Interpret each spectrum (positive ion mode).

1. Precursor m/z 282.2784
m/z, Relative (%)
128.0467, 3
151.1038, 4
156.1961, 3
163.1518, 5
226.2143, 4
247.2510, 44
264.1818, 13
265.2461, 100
Tentative composition C18H36NO+. This scan alone may not settle the call. Much of the strong signal is not assigned to this ion. It comes off at 404 s.

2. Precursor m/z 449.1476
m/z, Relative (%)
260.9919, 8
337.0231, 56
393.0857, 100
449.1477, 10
Tentative composition C19H31O8P2+. This scan alone may not settle the call. Estimated probability 0.69. It comes off at 391 s.
Ranked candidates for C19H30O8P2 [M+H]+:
CC(C)(C)c1ccc(OP2(=O)OCC3(COP(=O)(O)OC3)CO2)c(C(C)(C)C)c1: 32%
not listed: 68%
Peak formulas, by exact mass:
m/z 449.1477 C19H31O8P2+ (precursor)
m/z 393.0857 C15H23O8P2+ (C4H8 lost)
m/z 337.0231 C11H15O8P2+
m/z 260.9919 C5H11O8P2+

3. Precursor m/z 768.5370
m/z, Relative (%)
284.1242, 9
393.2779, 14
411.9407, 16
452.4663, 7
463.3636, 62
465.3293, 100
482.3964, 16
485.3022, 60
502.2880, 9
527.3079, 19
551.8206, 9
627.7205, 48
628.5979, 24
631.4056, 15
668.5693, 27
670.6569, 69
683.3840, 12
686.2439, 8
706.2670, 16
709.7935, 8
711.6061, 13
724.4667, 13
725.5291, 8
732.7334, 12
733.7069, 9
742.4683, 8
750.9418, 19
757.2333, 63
Tentative composition C42H70N7O6+. This ion alone may not settle the call. Much of the strong signal is not assigned to this ion. It comes off at 409 s.

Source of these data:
Organism: Homo sapiens
Mass spectrometer: LTQ Orbitrap Velos
Study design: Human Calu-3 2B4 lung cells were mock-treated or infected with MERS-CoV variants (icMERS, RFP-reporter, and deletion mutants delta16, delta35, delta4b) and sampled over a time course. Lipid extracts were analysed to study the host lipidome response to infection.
Treatment: mock infection
Time: 3 hours
Material: Calu-3 2B4 cells
Method: lipidomics, positive mode
Dataset: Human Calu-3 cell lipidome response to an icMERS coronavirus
